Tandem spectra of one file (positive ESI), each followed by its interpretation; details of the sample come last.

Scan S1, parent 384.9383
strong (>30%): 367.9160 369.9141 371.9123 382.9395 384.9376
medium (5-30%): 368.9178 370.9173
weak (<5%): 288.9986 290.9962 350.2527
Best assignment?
Reads as inorganic or metal-containing ion. Confidence 0.80. Eluted at 6.5 min.

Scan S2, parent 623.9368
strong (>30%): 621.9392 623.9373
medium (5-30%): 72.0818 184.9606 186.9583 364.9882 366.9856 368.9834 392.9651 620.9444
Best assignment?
Reads as inorganic or metal-containing ion. Confidence 0.80. Eluted at 6.6 min.

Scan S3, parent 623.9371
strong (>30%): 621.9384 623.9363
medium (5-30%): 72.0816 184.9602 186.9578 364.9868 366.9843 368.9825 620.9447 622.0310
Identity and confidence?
Reads as inorganic or metal-containing ion. Confidence 0.80. Eluted at 6.7 min.

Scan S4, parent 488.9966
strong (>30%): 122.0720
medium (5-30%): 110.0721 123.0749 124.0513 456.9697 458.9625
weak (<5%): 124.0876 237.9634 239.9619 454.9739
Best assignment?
Best ion formula, uncertain: C16H20Br2N5O3+. What was isolated is the M+1 isotope of that ion. Confidence 0.62. Eluted at 6.6 min.

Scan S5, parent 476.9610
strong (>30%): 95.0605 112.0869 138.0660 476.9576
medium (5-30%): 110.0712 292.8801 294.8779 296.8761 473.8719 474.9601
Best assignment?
Formula: undetermined. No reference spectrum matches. Eluted at 6.5 min.

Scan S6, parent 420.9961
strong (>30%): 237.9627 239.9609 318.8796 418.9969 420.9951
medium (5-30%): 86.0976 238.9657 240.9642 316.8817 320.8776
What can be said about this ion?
Reads as inorganic or metal-containing ion. Confidence 0.80. Eluted at 6.6 min.

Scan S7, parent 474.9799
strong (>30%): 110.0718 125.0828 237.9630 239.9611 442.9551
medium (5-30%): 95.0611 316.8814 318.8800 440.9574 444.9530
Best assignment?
Neutral losses: CH4O to 442.9551. Fragments with one fitting formula: 95.0611 C5H7N2+. Formula: undetermined. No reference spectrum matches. Eluted at 6.7 min.

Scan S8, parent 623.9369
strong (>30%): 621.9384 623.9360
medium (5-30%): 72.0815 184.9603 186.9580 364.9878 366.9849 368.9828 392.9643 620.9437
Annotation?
Reads as inorganic or metal-containing ion. Confidence 0.80. Eluted at 6.7 min.

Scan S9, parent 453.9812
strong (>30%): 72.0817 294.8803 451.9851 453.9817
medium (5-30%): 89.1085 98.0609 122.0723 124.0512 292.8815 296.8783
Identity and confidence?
Reads as inorganic or metal-containing ion. Confidence 0.80. Eluted at 6.6 min.

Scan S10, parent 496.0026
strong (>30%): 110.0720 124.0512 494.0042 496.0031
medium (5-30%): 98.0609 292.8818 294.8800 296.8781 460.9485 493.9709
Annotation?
Formula: undetermined. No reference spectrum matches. Eluted at 6.7 min.

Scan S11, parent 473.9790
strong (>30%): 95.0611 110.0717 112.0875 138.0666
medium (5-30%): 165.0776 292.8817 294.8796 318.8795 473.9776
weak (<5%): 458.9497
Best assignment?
C15H18Br2N5O3+; most likely C15H17Br2N5O3 as [M+H]+. No structure assigned. Confidence 0.72. Eluted at 6.6 min.
Annotated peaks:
- 95.0611: C5H7N2+
- 110.0717: C5H8N3+
- 112.0875: C5H10N3+
- 138.0666: C6H8N3O+
- 165.0776: C7H9N4O+
- 292.8817: C8H7Br2O2+
- 294.8796: C5H5Br2N4O+
- 318.8795: C7H5Br2N4O+
- 473.9776: C15H18Br2N5O3+ (precursor)

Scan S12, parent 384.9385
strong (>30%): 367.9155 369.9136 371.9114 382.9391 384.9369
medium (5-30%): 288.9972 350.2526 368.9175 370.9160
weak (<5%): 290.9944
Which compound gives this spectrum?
Reads as inorganic or metal-containing ion. Confidence 0.80. Eluted at 6.5 min.

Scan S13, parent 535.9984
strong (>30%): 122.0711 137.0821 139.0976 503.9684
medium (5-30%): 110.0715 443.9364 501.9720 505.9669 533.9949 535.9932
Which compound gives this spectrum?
Neutral losses: CH4O to 503.9684. Formula: undetermined. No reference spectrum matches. Eluted at 6.5 min.

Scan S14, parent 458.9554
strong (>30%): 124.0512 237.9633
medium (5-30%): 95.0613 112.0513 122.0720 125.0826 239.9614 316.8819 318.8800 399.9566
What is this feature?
Fragments with one fitting formula: 95.0613 C5H7N2+. Formula: undetermined. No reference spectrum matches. Eluted at 6.6 min.

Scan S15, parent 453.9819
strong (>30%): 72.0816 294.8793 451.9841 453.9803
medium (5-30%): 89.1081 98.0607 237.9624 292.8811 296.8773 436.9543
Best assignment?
Reads as inorganic or metal-containing ion. Confidence 0.80. Eluted at 6.6 min.

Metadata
Organism or sample type: Verongula (sponge)
Study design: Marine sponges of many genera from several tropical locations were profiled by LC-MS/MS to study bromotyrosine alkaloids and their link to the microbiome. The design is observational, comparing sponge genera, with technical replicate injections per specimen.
Material: frozen sponge tissue
Extract: dichloromethane-methanol (1:1)
Method: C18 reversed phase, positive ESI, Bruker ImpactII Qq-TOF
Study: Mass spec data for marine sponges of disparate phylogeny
